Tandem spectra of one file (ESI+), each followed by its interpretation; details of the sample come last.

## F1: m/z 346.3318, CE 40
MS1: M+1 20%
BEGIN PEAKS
• 346.331 → 1000 C20H44NO3+ (precursor)
• 298.311 → 285 C19H40NO+ (CH4O2 lost)
• 88.076 → 261 C4H10NO+
• 56.050 → 76 C3H6N+
• 74.061 → 66 C3H8NO+
• 57.071 → 53 C4H9+
• 118.086 → 48 C5H12NO2+
• 217.022 → 47
• 122.081 → 42 C4H12NO3+
• 80.948 → 39
END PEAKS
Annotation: Tentatively N,N-bis(2-hydroxyethyl)hexadecan-1-amine oxide, CCCCCCCCCCCCCCCC[N+]([O-])(CCO)CCO or a related isomer (C20H43NO3, [M+H]+). Likely class: Organonitrogen compounds. RT 7.9 min.
Candidates for C20H43NO3 [M+H]+, with the chance of each: N,N-bis(2-hydroxyethyl)hexadecan-1-amine oxide, CCCCCCCCCCCCCCCC[N+]([O-])(CCO)CCO (0.59); other (0.41)

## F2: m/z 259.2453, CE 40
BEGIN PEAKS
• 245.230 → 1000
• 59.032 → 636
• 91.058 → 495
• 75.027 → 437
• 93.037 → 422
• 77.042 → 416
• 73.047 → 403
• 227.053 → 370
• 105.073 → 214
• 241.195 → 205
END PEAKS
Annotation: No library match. Formula: undetermined. The spectrum may be mixed. RT 7.9 min.

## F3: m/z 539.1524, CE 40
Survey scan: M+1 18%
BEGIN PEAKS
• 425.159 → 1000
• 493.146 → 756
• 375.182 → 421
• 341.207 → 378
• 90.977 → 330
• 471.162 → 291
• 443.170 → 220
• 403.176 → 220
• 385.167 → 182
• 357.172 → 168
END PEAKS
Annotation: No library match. Tentative formulas, best first: C24H31N2O8S2+ (88% of fragment height). RT 7.9 min.

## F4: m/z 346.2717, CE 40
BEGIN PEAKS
• 346.272 → 1000 C20H37NNaO2+ (precursor)
• 298.311 → 579
• 88.076 → 492 C4H10NO+
• 74.061 → 138 C3H8NO+
• 56.050 → 114 C3H6N+
• 118.087 → 112 C5H12NO2+
• 57.071 → 101 C4H9+
• 122.081 → 79
• 58.066 → 71 C3H8N+
• 71.086 → 66 C5H11+
END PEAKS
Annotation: Ion formula C20H37NNaO2+; adduct and structure open. Another ion of the same compound would help confirm this. The spectrum may be mixed. RT 7.9 min.

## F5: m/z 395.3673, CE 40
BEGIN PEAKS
• 395.370 → 1000 C29H47+ (precursor)
• 215.178 → 496
• 147.116 → 238 C11H15+
• 159.117 → 217 C12H15+
• 81.070 → 213 C6H9+
• 109.101 → 199 C8H13+
• 161.133 → 187 C12H17+
• 95.086 → 180 C7H11+
• 300.953 → 148
• 145.101 → 133 C11H13+
END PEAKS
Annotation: Ion formula C29H47+; adduct and structure open. Likely class: Steroids and steroid derivatives. The spectrum may be mixed. RT 7.9 min.

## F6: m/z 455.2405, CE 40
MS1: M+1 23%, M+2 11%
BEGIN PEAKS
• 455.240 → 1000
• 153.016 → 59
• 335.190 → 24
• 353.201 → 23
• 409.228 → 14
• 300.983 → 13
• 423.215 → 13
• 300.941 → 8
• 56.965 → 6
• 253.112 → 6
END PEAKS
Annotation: Best ion formula, uncertain: C25H36NaO6+. RT 7.9 min.

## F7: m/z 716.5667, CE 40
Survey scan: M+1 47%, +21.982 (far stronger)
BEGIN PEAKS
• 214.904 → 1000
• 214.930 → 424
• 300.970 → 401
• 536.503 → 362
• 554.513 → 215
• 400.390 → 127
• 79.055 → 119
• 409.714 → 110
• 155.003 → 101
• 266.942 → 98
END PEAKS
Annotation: Best ion formula, uncertain: C40H78NO9+. Much of the strong signal is not assigned to this ion. RT 7.9 min.

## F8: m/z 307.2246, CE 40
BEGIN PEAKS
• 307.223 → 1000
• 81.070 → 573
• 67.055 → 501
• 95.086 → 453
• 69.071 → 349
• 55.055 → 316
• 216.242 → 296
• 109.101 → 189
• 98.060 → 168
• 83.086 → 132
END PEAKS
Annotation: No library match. Formula: undetermined. Small ions: 109.101 C8H13+, 98.060 C5H8NO+, 95.086 C7H11+, 83.086 C6H11+, 81.070 C6H9+, 69.071 C5H9+, 67.055 C5H7+, 55.055 C4H7+. The spectrum may be mixed. RT 7.9 min.

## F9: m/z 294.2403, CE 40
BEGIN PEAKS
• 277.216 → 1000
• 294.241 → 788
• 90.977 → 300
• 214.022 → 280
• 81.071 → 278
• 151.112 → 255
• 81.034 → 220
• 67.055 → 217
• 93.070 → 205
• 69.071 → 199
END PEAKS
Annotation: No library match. Formula: undetermined. Small ions: 93.070 C7H9+, 81.071 C6H9+, 81.034 C5H5O+, 69.071 C5H9+, 67.055 C5H7+. The spectrum may be mixed. RT 7.9 min.

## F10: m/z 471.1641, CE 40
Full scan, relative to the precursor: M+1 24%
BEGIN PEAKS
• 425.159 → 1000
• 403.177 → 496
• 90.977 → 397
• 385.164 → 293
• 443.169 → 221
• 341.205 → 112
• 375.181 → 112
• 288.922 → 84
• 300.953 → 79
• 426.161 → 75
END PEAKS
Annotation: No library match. Formula: undetermined. Neutral losses: CH2O2 to 425.159, C3H2O3 to 385.164. RT 7.9 min.

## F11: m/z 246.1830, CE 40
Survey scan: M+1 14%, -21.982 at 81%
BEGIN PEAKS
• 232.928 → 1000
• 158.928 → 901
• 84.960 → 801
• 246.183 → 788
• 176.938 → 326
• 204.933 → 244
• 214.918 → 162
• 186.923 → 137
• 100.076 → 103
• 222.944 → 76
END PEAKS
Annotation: Reads as inorganic or metal-containing ion. RT 7.9 min.

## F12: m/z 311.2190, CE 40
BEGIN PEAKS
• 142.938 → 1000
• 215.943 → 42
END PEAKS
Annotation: Best ion formula, uncertain: C16H32NaO4+. A better scan would help confirm this. The spectrum may be mixed. RT 7.9 min.

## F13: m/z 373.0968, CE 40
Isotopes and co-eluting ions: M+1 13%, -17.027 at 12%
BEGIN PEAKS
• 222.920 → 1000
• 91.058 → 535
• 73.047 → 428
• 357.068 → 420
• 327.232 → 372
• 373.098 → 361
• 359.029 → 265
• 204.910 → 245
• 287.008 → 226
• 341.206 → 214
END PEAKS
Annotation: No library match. Formula: undetermined. RT 7.9 min.

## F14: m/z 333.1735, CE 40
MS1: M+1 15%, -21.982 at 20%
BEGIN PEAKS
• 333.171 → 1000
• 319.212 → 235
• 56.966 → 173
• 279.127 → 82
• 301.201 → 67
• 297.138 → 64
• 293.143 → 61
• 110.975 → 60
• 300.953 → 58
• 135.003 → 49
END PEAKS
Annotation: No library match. Formula: undetermined. RT 7.9 min.

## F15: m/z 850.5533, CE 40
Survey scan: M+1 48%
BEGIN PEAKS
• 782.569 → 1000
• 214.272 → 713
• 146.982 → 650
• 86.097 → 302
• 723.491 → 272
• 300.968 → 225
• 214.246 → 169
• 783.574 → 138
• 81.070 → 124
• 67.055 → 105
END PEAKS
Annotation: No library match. Formula: undetermined. Small ions: 86.097 C5H12N+, 81.070 C6H9+, 67.055 C5H7+. RT 7.9 min.

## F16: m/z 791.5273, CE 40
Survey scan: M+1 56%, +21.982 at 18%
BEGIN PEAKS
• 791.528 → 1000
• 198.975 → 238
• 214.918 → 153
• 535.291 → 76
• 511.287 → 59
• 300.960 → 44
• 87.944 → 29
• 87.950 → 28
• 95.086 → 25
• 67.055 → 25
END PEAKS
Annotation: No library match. Formula: undetermined. Small ions: 95.086 C7H11+, 67.055 C5H7+. RT 7.9 min.

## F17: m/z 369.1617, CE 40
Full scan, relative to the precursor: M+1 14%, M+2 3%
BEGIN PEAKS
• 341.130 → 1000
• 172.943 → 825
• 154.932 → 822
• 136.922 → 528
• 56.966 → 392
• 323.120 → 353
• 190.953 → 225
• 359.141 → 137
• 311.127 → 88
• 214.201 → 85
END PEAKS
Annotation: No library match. Formula: undetermined. Neutral losses: C2H4 to 341.130, C2H6O to 323.120. RT 7.9 min.

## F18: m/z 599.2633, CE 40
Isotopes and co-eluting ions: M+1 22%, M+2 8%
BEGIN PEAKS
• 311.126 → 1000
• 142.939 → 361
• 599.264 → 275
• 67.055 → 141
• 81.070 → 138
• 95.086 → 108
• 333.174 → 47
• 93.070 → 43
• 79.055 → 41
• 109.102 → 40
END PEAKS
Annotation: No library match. Formula: undetermined. Small ions: 95.086 C7H11+, 81.070 C6H9+, 67.055 C5H7+. RT 7.9 min.

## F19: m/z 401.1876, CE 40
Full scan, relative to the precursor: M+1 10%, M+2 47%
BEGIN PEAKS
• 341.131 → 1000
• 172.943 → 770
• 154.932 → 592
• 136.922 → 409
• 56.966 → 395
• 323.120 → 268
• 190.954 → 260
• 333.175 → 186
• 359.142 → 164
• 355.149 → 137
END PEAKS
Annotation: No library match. Formula: undetermined. Neutral losses: C3H6 to 359.142. RT 7.9 min.

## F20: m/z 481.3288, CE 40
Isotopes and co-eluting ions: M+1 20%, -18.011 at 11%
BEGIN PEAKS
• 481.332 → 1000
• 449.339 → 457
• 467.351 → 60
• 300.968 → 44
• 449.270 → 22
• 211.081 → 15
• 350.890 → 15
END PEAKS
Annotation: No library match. Tentative formulas, best first: C24H50O7P+ (38% of fragment height). RT 7.9 min.

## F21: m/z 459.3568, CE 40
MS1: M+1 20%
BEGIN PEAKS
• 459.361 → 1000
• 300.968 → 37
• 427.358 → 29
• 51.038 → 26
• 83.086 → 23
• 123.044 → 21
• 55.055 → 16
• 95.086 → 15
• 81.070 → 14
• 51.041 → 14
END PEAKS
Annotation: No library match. Formula: undetermined. Small ions: 95.086 C7H11+, 83.086 C6H11+, 81.070 C6H9+. RT 8.0 min.

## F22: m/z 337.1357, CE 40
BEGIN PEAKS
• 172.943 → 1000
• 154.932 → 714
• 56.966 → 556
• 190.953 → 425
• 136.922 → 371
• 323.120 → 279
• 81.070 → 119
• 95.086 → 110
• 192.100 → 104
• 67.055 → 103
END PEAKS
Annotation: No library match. Formula: undetermined. Small ions: 95.086 C7H11+, 81.070 C6H9+, 67.055 C5H7+. The spectrum may be mixed. RT 8.0 min.

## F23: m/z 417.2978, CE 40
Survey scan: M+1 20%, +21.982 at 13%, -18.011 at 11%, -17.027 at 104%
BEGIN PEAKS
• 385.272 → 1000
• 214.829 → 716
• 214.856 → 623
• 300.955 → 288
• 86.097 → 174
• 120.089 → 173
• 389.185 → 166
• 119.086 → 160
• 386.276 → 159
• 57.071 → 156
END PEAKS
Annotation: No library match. Formula: undetermined. Neutral losses: CH4O to 385.272. Small ions: 119.086 C9H11+, 86.097 C5H12N+. RT 8.0 min.

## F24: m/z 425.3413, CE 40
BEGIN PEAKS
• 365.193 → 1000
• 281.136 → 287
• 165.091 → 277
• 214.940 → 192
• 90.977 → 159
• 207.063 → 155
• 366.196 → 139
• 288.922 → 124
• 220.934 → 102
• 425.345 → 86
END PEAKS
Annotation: Best ion formula, uncertain: C29H45O2+. A better scan would help confirm this. The spectrum may be mixed. RT 8.0 min.

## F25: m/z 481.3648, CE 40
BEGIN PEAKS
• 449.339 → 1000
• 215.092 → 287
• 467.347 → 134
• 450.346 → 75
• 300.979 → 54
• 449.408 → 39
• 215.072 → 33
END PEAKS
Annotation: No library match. Tentative formulas, best first: C25H54O6P+ (41% of fragment height). Top candidate: [M+H]+ of C25H53O6P. Neutral losses: CH4O to 449.339. The spectrum may be mixed. RT 8.0 min.

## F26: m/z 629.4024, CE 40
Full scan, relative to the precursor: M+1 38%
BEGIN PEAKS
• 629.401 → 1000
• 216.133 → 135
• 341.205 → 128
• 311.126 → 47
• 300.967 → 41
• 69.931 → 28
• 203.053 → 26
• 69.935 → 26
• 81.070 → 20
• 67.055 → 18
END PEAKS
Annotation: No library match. Formula: undetermined. Small ions: 81.070 C6H9+, 67.055 C5H7+. RT 8.0 min.

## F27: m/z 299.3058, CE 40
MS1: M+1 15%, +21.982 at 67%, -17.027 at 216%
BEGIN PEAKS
• 282.279 → 1000 C18H36NO+ (NH3 lost)
• 299.307 → 149 C18H39N2O+ (precursor)
• 213.919 → 88
• 283.283 → 83
• 57.071 → 41 C4H9+
END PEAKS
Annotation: Tentatively N-(2-aminoethyl)hexadecanamide, CCCCCCCCCCCCCCCC(=O)NCCN or a related isomer (C18H38N2O, [M+H]+). RT 8.0 min.
Candidates for C18H38N2O [M+H]+, with the chance of each: N-(2-aminoethyl)hexadecanamide, CCCCCCCCCCCCCCCC(=O)NCCN (0.58); other (0.42)

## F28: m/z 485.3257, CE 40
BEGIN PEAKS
• 123.044 → 1000 C7H7O2+
• 300.972 → 106
• 149.059 → 95 C9H9O2+
• 125.060 → 78 C7H9O2+
• 163.075 → 70 C10H11O2+
• 53.927 → 58
• 81.070 → 51 C6H9+
• 361.275 → 40 C23H37O3+ (C7H8O2 lost)
• 95.086 → 39
• 137.060 → 36
END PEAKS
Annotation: C30H45O5+; most likely C30H44O5 as [M+H]+. No structure assigned. The spectrum may be mixed. RT 8.0 min.

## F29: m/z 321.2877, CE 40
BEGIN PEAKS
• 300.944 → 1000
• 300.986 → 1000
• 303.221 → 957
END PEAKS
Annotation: Ion formula C18H38N2NaO+; adduct and structure open. Another ion of the same compound would help confirm this. The spectrum may be mixed. RT 8.0 min.

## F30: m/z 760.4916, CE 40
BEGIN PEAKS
• 184.073 → 1000
• 86.097 → 207 C5H12N+
• 125.000 → 173
• 60.081 → 38
END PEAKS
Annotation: Best ion formula, uncertain: C41H72NNaO8P+. A better scan would help confirm this. The spectrum may be mixed. RT 8.0 min.

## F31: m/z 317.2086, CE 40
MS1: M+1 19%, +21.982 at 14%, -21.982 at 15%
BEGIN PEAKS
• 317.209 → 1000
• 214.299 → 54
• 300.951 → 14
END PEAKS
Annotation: Ion formula C18H30NaO3+; adduct and structure open. Another ion of the same compound would help confirm this. RT 8.0 min.

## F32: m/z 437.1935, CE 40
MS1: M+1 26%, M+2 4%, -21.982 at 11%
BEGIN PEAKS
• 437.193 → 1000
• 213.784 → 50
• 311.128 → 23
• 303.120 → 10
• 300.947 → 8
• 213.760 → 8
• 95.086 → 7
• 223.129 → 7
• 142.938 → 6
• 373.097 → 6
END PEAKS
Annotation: Best ion formula, uncertain: C24H30NaO6+. RT 8.0 min.

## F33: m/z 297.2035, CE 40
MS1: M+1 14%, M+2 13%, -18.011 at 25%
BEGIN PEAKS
• 297.204 → 1000 C15H30NaO4+ (precursor)
• 283.030 → 375
• 267.000 → 150
• 95.086 → 130 C7H11+
• 81.070 → 109 C6H9+
• 285.047 → 102
• 217.273 → 100
• 69.071 → 93 C5H9+
• 83.086 → 88 C6H11+
• 67.055 → 78 C5H7+
END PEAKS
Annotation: C15H30NaO4+; most likely C15H30O4 as [M+Na]+. No structure assigned. RT 8.0 min.

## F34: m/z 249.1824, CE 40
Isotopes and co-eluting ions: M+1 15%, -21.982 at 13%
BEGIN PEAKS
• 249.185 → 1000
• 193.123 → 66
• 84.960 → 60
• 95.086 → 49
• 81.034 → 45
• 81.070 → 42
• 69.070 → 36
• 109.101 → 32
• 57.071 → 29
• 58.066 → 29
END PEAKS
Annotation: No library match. Formula: undetermined. Small ions: 109.101 C8H13+, 95.086 C7H11+, 81.070 C6H9+, 69.070 C5H9+, 58.066 C3H8N+, 57.071 C4H9+. RT 8.0 min.

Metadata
Sample origin: Triticum aestivum
MS platform: Thermo Q Exactive HF-X Orbitrap
This injection: strain: Zhoumai 22; method: positive polarity, C18; material: grain; extract: 80% methanol; sample source: wheat grains; cultivar: ZM22
Project: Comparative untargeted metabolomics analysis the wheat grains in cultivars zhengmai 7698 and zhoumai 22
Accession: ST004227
